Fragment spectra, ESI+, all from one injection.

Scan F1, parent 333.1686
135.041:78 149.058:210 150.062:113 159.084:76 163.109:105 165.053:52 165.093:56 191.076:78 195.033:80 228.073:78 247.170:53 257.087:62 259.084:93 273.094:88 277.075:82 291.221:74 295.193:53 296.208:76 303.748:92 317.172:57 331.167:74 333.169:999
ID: Tentative composition C17H26NaO5+. This scan alone may not settle the call. Retention 409 s.

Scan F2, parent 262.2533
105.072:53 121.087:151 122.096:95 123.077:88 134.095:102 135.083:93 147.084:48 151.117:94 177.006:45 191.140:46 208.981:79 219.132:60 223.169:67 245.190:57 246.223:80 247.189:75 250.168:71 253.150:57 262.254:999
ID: Ion C18H32N+, likely [M+H]+ of C18H31N; structure open. Retention 415 s.

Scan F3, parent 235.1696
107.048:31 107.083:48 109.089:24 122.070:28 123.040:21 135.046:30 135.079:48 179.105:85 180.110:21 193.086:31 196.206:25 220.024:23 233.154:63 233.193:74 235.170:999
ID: Tentative composition C15H23O2+. Retention 416 s.

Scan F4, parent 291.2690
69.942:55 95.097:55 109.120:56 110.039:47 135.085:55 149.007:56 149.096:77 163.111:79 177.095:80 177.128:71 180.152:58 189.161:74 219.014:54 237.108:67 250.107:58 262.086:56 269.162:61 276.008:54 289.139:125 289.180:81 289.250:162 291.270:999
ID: Tentative composition C20H35O+. This scan alone may not settle the call. Retention 420 s.

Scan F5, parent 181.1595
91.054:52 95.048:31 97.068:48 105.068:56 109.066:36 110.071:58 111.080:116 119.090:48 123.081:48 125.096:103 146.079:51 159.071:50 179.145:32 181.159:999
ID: Ion C12H21O+, likely [M+H]+ of C12H20O; structure open. Retention 424 s.
Annotated peaks: 91.054 C7H7+ (C5H14O lost); 95.048 C6H7O+ (C6H14 lost); 109.066 C7H9O+ (C5H12 lost); 111.080 C7H11O+ (C5H10 lost); 123.081 C8H11O+ (C4H10 lost); 125.096 C8H13O+ (C4H8 lost); 181.159 C12H21O+ (precursor)
Ranked candidates for C12H20O [M+H]+: Homodihydrojasmone, CCCCCCC1=C(C)CCC1=O: 13%; 5-propan-2-yl-2-propylcyclohex-2-en-1-one, CCCC1=CCC(C(C)C)CC1=O: 10%; 3,5-dimethyl-2-pentylcyclopent-2-en-1-one, CCCCCC1=C(C)CC(C)C1=O: 7%; not listed: 70%

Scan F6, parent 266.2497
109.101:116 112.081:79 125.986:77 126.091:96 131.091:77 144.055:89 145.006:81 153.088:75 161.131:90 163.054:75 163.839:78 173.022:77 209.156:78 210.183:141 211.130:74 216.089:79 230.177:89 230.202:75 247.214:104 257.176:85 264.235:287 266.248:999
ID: Tentative composition C17H32NO+. This scan alone may not settle the call. Retention 427 s.

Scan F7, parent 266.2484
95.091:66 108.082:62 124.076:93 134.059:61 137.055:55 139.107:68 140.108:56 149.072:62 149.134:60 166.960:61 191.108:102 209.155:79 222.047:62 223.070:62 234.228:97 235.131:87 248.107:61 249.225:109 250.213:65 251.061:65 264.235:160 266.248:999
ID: Tentative composition C17H32NO+. Retention 429 s.

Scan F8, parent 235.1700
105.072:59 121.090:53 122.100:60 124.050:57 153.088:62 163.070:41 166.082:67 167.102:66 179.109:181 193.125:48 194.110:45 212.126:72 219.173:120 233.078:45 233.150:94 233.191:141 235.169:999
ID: Tentative composition C15H23O2+. Retention 446 s.

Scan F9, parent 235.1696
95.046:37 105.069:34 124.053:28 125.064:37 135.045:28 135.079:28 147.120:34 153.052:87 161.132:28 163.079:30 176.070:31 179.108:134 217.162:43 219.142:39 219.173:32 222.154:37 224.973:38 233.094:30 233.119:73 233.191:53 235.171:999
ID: Ion C15H23O2+, likely [M+H]+ of C15H22O2; structure open. Retention 447 s.

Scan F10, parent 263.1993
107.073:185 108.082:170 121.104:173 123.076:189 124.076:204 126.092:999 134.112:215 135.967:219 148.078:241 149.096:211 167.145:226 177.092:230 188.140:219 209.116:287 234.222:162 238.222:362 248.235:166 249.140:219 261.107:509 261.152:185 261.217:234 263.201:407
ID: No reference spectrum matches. No confident formula. Retention 452 s.

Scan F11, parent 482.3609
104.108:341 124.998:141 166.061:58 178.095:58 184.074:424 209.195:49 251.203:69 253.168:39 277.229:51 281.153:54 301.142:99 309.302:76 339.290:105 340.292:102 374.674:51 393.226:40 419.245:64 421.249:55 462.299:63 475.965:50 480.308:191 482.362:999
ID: Tentatively the lipid LPC O-16:0 (C24H52NO6P, [M+H]+). This scan alone may not settle the call. Retention 464 s.
Annotated peaks: 104.108 C5H14NO+; 184.074 C5H15NO4P+; 281.153 C12H26O5P+; 339.290 C21H39O3+ (C3H14NO3P lost); 482.362 C24H53NO6P+ (precursor)

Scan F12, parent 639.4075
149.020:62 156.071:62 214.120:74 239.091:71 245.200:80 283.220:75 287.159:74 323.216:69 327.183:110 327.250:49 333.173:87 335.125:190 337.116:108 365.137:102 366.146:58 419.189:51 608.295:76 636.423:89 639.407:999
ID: Likely Nonoxynol-9, CCCCCCCCCc1ccc(OCCOCCOCCOCCOCCOCCOCCOCCOCCO)cc1 or a close isomer (C33H60O10, [M+Na]+). Another ion of the same compound would help confirm this. Retention 473 s.
Annotated peaks: 149.020 C6H6NaO3+; 327.183 C17H27O6+; 327.250 C17H36NaO4+; 333.173 C19H25O5+; 337.116 C13H21O10+; 639.407 C33H60NaO10+ (precursor)

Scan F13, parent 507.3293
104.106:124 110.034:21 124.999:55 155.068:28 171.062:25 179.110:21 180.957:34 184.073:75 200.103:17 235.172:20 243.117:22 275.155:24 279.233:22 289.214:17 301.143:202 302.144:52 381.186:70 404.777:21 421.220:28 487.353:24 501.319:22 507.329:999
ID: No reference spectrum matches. No confident formula. Low-mass fragments fit 110.034 C4H4N3O+, 104.106 C5H14NO+. Often a marker: 104.106 (choline); isomers are possible. Retention 481 s.

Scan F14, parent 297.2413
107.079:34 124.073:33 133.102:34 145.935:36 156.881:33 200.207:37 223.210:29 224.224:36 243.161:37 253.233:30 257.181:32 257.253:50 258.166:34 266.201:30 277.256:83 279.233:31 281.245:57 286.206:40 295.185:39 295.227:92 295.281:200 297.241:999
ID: Tentative composition C18H33O3+. Retention 498 s.

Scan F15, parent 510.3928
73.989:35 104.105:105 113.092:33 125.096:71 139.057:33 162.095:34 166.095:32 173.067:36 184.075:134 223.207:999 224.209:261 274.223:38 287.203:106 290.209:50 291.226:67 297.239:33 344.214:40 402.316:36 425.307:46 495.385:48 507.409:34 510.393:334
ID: Tentative composition C26H57NO6P+. This scan alone may not settle the call. Retention 504 s.
Annotated peaks: 125.096 C8H13O+; 223.207 C15H27O+; 510.393 C26H57NO6P+ (precursor)

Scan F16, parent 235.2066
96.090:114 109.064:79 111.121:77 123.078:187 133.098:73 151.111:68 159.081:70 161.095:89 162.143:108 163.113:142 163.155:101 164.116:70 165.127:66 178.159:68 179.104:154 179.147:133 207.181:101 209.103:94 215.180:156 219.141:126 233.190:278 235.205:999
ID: Tentative composition C16H27O+. This scan alone may not settle the call. Retention 505 s.

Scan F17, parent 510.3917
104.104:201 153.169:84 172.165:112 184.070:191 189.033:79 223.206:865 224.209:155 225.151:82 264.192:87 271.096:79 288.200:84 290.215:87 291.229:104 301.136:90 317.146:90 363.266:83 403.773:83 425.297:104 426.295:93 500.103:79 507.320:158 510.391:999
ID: Ion C26H57NO6P+, likely [M+H]+ of C26H56NO6P; structure open. Retention 506 s.

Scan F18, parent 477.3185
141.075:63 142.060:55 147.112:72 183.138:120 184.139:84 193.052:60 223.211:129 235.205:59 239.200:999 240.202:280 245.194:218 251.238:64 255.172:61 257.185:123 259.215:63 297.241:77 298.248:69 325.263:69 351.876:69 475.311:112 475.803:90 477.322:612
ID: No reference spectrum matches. No confident formula. Low-mass fragments fit 147.112 C6H15N2O2+, 142.060 C5H8N3O2+. Retention 509 s.

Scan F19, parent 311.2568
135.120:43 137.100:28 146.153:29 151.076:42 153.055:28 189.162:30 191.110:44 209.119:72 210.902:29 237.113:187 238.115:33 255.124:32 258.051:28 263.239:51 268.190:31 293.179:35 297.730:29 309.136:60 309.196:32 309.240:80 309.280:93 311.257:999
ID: Tentative composition C19H35O3+. The call may need more than this one scan. Retention 509 s.

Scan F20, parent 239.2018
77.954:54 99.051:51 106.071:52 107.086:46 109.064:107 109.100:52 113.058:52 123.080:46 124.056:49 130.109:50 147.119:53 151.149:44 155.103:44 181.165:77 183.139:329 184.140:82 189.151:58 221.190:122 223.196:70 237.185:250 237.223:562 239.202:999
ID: Composition C15H27O2+; not identified further. This scan alone may not settle the call. Retention 518 s.

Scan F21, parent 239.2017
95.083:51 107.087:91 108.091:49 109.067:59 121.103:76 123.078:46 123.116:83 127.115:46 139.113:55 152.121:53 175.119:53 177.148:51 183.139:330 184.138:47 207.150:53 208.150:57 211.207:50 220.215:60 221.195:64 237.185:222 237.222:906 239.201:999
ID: Composition C15H27O2+; not identified further. This scan alone may not settle the call. Retention 519 s.

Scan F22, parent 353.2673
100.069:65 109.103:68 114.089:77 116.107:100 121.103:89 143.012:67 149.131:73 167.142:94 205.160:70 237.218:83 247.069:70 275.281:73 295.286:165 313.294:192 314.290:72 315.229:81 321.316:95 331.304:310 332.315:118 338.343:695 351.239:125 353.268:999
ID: Tentative composition C21H37O4+. The call may need more than this one scan. Much of the strong signal is not assigned to this ion. Retention 548 s.

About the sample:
Sample origin: Tunicata
Instrument: Bruker Maxis qTOF
Preparation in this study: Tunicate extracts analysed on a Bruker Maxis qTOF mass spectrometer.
Method: Bruker Maxis qTOF
Material: tunicate extract
Setting: South Africa marine collection
Dataset: South African Tunicate Collection
